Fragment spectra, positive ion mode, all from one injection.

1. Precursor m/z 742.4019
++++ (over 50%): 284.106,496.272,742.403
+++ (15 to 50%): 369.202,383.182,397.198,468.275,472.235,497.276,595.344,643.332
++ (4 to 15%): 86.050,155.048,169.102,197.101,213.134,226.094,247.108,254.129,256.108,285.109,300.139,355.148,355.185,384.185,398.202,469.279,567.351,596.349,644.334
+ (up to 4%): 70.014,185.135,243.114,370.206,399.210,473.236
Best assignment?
Formula: undetermined. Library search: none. Retention 2.8 min.

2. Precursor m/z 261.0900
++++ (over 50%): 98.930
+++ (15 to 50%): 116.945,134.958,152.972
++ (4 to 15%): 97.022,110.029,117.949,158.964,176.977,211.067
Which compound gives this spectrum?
Reads as inorganic or metal-containing ion. Estimated probability 0.80. Retention 3.8 min.

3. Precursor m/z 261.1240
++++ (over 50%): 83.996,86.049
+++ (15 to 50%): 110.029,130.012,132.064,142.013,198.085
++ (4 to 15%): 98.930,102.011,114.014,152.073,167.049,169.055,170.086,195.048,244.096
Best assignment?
Neutral losses: NH3 to 244.096. Low-mass fragments fit 132.064 C5H10NO3+. Formula: undetermined. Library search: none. Retention 0.9 min.

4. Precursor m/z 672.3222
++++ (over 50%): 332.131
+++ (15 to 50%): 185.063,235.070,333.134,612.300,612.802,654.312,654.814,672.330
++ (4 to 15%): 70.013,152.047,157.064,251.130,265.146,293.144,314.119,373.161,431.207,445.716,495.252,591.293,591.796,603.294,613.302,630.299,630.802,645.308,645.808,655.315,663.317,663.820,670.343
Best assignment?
Neutral losses: H2O to 654.312, C2H4O2 to 612.300. Formula: undetermined. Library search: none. Retention 2.4 min.

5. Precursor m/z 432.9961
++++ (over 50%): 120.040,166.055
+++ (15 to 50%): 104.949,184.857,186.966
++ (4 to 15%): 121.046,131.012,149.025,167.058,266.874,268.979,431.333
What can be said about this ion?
Reads as inorganic or metal-containing ion. A better scan would help confirm this. Estimated probability 0.73. Retention 6.2 min.

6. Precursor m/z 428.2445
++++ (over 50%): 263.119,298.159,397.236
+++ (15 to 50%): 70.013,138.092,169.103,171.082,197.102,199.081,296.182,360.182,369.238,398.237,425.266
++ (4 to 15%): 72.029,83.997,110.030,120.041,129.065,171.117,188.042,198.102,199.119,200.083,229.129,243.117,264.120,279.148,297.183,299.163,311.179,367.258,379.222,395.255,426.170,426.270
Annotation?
Neutral losses: C5H8 to 360.182. Low-mass fragments fit 171.117 C13H15+. Formula: undetermined. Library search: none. Retention 3.4 min.

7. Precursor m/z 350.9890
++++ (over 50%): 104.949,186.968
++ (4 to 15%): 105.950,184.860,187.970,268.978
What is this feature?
Reads as inorganic or metal-containing ion. Estimated probability 0.80. Retention 6.1 min.

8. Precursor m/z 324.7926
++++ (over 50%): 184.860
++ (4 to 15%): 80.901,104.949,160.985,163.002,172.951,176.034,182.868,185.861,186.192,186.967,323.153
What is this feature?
Reads as inorganic or metal-containing ion. Estimated probability 0.80. Retention 6.9 min.

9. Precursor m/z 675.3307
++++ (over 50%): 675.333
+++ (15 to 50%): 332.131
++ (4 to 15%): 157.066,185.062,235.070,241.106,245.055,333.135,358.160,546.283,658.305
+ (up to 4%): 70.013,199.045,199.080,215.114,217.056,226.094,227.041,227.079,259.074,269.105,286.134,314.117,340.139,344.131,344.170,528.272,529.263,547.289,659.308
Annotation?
Neutral losses: NH3 to 658.305, C5H7NO3 to 546.283. Formula: undetermined. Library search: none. Retention 1.1 min.

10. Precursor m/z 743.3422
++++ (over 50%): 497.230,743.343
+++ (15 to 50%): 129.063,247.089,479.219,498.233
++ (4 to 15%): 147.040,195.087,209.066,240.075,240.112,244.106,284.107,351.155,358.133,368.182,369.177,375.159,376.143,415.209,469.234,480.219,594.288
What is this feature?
Formula: undetermined. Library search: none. Retention 1.6 min.

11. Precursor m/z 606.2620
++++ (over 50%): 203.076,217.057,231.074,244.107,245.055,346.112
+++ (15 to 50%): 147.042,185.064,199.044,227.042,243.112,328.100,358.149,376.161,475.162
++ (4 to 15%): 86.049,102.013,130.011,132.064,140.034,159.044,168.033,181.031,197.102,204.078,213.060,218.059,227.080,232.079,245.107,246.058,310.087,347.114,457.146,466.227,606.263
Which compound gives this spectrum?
Low-mass fragments fit 140.034 C6H6NO3+, 132.064 C5H10NO3+. Formula: undetermined. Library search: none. Retention 1.4 min.

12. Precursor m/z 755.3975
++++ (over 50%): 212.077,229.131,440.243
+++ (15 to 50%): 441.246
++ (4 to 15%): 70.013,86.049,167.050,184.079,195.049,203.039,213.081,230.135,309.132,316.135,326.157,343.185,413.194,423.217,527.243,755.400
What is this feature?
Formula: undetermined. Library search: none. Retention 3.0 min.

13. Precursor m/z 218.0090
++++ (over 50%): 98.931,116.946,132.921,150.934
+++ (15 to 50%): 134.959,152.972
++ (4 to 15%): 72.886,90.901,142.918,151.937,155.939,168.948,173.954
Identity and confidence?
Reads as inorganic or metal-containing ion. Estimated probability 0.80. Retention 0.2 min.

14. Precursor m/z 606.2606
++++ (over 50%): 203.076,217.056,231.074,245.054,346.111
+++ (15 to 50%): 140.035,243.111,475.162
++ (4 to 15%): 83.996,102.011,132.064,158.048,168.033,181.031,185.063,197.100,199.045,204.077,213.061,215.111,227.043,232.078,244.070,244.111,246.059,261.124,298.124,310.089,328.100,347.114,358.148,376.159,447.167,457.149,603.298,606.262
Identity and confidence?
Low-mass fragments fit 132.064 C5H10NO3+. Formula: undetermined. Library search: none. Retention 1.9 min.

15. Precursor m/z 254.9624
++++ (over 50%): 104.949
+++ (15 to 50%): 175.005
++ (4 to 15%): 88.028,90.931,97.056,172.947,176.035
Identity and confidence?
Reads as inorganic or metal-containing ion. Estimated probability 0.80. Retention 5.9 min.

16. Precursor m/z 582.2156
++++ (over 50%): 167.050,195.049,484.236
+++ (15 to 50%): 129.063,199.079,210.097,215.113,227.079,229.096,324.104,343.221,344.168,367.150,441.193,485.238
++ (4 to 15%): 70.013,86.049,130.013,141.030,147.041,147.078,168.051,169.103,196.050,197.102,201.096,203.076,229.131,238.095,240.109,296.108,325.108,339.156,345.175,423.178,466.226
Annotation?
Neutral losses: H3PO4 to 484.236, C2H8NO4P to 441.193. Formula: undetermined. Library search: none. Retention 1.2 min.

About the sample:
Sample origin: Pseudomonas fluorescens
Instrument: impact HD
Preparation in this study: Culture extracts by C18 SPE, resuspended in 80% methanol with amitriptyline standard; UltiMate 3000 UPLC, Kinetex C18 column (50x2.1 mm), Maxis Q-TOF, ESI positive, 5-100% acetonitrile gradient.
Extract: water
Setting: growth temperature 28 C
Strain: DSM 106121
Medium: DSMZ medium 535
Title: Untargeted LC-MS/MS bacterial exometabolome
